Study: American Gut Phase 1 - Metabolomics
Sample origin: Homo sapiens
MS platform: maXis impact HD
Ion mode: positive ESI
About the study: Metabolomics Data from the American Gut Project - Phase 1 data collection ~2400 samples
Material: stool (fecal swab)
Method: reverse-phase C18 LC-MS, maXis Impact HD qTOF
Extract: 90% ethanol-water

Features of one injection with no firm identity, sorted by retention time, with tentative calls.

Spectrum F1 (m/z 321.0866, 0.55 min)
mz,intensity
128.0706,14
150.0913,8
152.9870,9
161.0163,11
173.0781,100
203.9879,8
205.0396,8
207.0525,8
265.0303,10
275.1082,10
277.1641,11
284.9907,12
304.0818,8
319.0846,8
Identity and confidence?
Small ions: 150.0913 C9H12NO+, 128.0706 C6H10NO2+.

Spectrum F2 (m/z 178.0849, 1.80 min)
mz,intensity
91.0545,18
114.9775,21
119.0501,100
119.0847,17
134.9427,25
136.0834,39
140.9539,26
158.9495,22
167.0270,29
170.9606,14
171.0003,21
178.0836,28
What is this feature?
Small ions: 119.0847 C9H11+, 91.0545 C7H7+.

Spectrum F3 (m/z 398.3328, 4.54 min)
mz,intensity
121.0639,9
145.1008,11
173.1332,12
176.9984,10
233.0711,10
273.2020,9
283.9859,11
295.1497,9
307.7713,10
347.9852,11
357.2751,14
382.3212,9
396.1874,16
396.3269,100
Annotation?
Small ions: 145.1008 C11H13+.

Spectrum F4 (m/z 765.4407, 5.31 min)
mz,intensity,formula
85.0279,10,C4H5O2+
119.0825,10,
141.0210,19,
175.1516,12,
177.0412,13,
189.1633,16,C14H21+
191.1778,45,
203.1793,23,C15H23+
247.1687,10,C16H23O2+
249.1833,21,C16H25O2+
309.0854,10,
439.3564,100,C30H47O2+
440.3598,66,
441.3521,15,
Identity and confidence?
C41H65O13+; most likely C41H64O13 as [M+H]+. No structure assigned. Likely class: Prenol lipids.
Possible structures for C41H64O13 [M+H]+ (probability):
0.29 Momordin Ic, CC1(C)CCC2(C(=O)O)CCC3(C)C(=CCC4C5(C)CCC(OC6OC(C(=O)O)C(O)C(OC7OCC(O)C(O)C7O)C6O)C(C)(C)C5CCC43C)C2C1
0.25 Narcissiflorine, CC1(C)CCC2(C(=O)O)CCC3(C)C(=CCC4C5(C)CCC(OC6OC(C(=O)O)C(OC7OC(CO)C(O)C7O)C(O)C6O)C(C)(C)C5CCC43C)C2C1
0.46 none of these

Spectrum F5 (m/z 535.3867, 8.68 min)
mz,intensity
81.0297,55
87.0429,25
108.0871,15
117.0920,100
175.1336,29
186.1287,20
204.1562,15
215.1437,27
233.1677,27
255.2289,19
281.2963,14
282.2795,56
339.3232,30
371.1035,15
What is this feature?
Small ions: 87.0429 C4H7O2+.

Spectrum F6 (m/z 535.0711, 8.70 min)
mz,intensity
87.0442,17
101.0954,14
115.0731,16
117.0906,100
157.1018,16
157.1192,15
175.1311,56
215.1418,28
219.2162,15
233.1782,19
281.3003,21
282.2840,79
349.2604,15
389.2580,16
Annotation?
Small ions: 157.1018 C12H13+, 87.0442 C4H7O2+.

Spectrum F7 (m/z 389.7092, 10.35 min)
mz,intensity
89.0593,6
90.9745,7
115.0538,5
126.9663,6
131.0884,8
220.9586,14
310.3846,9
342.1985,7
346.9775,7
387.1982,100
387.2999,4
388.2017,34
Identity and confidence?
Small ions: 115.0538 C9H7+, 89.0593 C4H9O2+.
